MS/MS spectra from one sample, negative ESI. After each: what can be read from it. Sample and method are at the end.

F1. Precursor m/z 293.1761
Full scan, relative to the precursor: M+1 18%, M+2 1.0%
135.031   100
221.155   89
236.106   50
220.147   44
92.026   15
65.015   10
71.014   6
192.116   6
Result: Ion formula C17H25O4-; adduct and structure open. Likely class: Prenol lipids. Estimated probability 1.00. RT 2.8 min. Energy setting: 77.
Assigned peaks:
- m/z 71.014 C3H3O2-
- m/z 220.147 C14H20O2-•
- m/z 221.155 C14H21O2-
- m/z 236.106 C13H16O4-•

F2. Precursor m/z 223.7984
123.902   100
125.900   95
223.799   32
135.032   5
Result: Reads as inorganic or metal-containing ion. This scan alone may not settle the call. Estimated probability 0.78. RT 2.8 min. Energy setting: 77.

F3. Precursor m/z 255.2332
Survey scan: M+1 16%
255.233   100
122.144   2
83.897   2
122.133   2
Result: Ion formula C16H31O2-; adduct and structure open. RT 2.8 min. Energy setting: 77.

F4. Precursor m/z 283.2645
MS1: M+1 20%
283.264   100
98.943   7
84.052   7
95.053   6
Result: Ion formula probably C18H35O2-. RT 2.8 min. Energy setting: 77.

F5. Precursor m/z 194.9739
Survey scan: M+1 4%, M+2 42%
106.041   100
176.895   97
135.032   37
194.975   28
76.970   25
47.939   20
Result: Reads as inorganic or metal-containing ion. This scan alone may not settle the call. Estimated probability 0.78. RT 2.8 min. Energy setting: 77.

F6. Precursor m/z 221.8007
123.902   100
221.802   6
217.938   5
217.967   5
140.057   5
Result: Reads as inorganic or metal-containing ion. Estimated probability 0.65. RT 2.8 min. Energy setting: 77.

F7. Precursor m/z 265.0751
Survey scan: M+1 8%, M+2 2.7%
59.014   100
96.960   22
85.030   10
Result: Ion C10H17O6S-, likely [M-H]- of C10H18O6S; structure open. This scan alone may not settle the call. Estimated probability 0.73. RT 2.8 min. Energy setting: 77.
Assigned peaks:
- m/z 59.014 C2H3O2-
- m/z 85.030 C4H5O2-
- m/z 96.960 HO4S-

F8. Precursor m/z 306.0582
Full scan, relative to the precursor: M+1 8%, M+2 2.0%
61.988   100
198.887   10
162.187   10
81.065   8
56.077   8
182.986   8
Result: Tentative formulas, best first: C9H12N3O9- 0.22. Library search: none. RT 2.8 min. Energy setting: 77.

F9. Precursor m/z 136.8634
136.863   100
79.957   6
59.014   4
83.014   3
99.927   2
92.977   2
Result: Reads as inorganic or metal-containing ion. This scan alone may not settle the call. Estimated probability 0.78. RT 2.8 min. Energy setting: 77.

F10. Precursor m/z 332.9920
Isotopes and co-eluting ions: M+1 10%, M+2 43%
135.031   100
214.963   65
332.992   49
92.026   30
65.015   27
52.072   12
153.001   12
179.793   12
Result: No formula scored well. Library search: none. RT 2.8 min. Energy setting: 77.

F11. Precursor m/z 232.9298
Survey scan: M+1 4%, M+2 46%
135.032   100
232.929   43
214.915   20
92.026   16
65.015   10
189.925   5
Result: Reads as inorganic or metal-containing ion. This scan alone may not settle the call. Estimated probability 0.78. RT 2.9 min. Energy setting: 77.

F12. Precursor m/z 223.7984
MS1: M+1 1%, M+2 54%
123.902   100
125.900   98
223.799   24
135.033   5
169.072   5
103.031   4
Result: Reads as inorganic or metal-containing ion. This scan alone may not settle the call. Estimated probability 0.78. RT 2.9 min. Energy setting: 77.

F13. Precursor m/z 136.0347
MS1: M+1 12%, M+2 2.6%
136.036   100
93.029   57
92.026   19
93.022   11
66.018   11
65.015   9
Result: Ion formula C5H3N4O-; adduct and structure open. The selected precursor is its M+1 isotope peak. RT 2.9 min. Energy setting: 77.

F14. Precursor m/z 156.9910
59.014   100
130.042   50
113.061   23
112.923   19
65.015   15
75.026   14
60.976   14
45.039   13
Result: Precursor loses H3PO4 to 59.014. No formula scored well. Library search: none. The spectrum may be mixed. RT 2.9 min. Energy setting: 77.

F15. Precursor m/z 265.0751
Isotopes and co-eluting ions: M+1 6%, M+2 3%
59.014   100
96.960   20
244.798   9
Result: Ion formula probably C10H17O6S-. Estimated probability 0.80. RT 2.9 min. Energy setting: 77.
Assigned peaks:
- m/z 59.014 C2H3O2-
- m/z 96.960 HO4S-

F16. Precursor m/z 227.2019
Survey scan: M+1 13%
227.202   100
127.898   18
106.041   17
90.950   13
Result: Ion formula probably C14H27O2-. RT 2.9 min. Energy setting: 77.

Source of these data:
Acquired on: Thermo Orbitrap Exploris 240
Preparation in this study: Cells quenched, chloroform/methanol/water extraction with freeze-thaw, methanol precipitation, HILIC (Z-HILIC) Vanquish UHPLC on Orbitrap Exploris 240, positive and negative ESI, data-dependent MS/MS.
Run type: pooled QC
This injection: material: Bacterial cells
Project: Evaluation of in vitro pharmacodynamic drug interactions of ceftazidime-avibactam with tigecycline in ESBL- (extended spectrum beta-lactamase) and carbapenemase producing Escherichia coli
